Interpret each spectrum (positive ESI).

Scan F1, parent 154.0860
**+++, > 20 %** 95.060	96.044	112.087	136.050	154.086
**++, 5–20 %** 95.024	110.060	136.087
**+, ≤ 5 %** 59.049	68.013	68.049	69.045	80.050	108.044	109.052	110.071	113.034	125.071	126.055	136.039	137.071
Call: Best ion formula, uncertain: C8H12NO2+. A better scan would help confirm this. Retention 2.7 min.

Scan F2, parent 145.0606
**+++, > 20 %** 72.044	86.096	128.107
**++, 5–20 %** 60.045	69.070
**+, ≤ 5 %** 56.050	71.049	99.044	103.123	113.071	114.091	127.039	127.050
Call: The ion is C5H9N2O3+. A better scan would help confirm this. Much of the strong signal is not assigned to this ion. Retention 2.7 min.

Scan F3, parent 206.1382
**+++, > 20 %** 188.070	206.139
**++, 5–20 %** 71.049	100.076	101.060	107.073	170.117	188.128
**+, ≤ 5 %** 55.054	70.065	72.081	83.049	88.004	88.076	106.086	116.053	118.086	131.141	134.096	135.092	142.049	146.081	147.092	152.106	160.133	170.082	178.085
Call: C9H20NO4+; most likely C9H19NO4 as [M+H]+. No structure assigned. Retention 2.7 min.
Peaks: 55.054: C4H7+; 71.049: C4H7O+; 88.076: C4H10NO+; 100.076: C5H10NO+; 101.060: C5H9O2+; 106.086: C4H12NO2+; 107.073: C7H9N+•; 118.086: C5H12NO2+; 134.096: C9H12N+; 146.081: C6H12NO3+; 170.117: C9H16NO2+; 188.128: C9H18NO3+; 206.139: C9H20NO4+ precursor
Ranked candidates for C9H19NO4 [M+H]+: 5-[(1,3-dihydroxy-2-methylpropan-2-yl)amino]pentanoic acid, CC(CO)(CO)NCCCCC(=O)O: 21%; other: 79%

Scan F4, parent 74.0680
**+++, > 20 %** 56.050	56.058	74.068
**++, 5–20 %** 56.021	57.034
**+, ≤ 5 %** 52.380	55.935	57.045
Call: The ion is C4H9O+. What was isolated is the M+1 isotope of that ion. Retention 2.7 min.

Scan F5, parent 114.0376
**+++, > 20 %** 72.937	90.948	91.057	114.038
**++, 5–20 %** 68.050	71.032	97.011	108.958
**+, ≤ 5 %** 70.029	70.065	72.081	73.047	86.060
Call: Best ion formula, uncertain: C4H5N2O2+. What was isolated is the M+1 isotope of that ion. Retention 2.7 min.

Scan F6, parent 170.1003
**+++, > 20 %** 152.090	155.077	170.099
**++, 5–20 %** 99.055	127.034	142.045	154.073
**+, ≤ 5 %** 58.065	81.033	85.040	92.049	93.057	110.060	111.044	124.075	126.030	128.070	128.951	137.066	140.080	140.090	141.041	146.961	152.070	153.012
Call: The ion is C8H13N2O2+. What was isolated is the M+1 isotope of that ion. Retention 2.7 min.

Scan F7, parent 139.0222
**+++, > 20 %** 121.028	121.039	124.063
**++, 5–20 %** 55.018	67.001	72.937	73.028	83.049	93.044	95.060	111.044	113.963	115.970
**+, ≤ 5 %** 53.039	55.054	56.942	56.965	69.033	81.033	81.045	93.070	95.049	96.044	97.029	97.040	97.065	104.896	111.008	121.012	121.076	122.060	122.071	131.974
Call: Fragments with one fitting formula: 73.028 C3H5O2+, 55.018 C3H3O+. Retention 2.7 min.

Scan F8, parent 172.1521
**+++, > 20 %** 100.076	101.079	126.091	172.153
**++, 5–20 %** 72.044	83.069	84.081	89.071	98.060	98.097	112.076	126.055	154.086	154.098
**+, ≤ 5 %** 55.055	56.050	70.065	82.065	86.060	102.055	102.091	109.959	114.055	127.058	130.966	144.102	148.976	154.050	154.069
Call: The ion is C9H19N2O+. What was isolated is the M+1 isotope of that ion. Retention 2.7 min.

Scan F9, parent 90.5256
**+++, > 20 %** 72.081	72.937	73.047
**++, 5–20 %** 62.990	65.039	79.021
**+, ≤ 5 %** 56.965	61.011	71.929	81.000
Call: Not annotated. Retention 2.7 min.

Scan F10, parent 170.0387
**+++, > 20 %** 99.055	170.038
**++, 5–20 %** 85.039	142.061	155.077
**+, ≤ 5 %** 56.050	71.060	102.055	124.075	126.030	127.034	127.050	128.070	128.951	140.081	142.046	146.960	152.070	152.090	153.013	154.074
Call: Best ion formula, uncertain: C5H5N4O3+. What was isolated is the M+1 isotope of that ion. Retention 2.8 min.

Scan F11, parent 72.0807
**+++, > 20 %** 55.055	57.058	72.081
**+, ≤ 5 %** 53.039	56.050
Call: The ion is C4H10N+. Retention 2.8 min.
Peaks: 55.055: C4H7+; 56.050: C3H6N+; 72.081: C4H10N+ precursor

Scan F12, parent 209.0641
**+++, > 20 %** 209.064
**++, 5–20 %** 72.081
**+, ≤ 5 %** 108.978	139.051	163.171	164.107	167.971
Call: The ion is C6H10N4NaO3+. This ion alone may not settle the call. Retention 2.8 min.

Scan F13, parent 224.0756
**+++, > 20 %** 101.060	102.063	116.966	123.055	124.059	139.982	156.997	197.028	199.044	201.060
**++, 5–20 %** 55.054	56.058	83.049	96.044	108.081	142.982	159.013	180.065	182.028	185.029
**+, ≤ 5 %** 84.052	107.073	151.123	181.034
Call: Precursor loses C3H6 to 182.028. Fragments with one fitting formula: 108.081 C7H10N+, 96.044 C5H6NO+, 83.049 C5H7O+, 55.054 C4H7+. Retention 2.8 min.

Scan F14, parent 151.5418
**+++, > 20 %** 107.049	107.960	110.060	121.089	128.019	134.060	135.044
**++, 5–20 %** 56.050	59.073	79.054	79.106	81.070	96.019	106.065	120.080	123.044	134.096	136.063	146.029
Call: Unknown. Retention 2.8 min.

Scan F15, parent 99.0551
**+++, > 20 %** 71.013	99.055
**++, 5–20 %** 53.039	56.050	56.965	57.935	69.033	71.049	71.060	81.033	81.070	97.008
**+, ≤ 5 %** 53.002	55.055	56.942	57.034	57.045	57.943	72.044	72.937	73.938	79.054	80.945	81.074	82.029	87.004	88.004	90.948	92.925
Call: The ion is C4H7N2O+. Retention 2.8 min.

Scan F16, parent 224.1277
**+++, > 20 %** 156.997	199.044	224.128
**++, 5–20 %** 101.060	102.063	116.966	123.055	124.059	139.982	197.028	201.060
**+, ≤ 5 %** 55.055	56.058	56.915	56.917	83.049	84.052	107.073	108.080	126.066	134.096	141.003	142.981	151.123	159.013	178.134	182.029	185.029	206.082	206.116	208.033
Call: Best ion formula, uncertain: C12H18NO3+. The call may need more than this one scan. Retention 2.8 min.

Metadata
Sample origin: Homo sapiens
Method: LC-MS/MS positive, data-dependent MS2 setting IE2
Material: stool
Treatment: omnivore diet
Extract: lyophilized
Study: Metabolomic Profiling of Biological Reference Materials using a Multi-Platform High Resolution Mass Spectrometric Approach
Keywords: Metabolomics, Biofluid
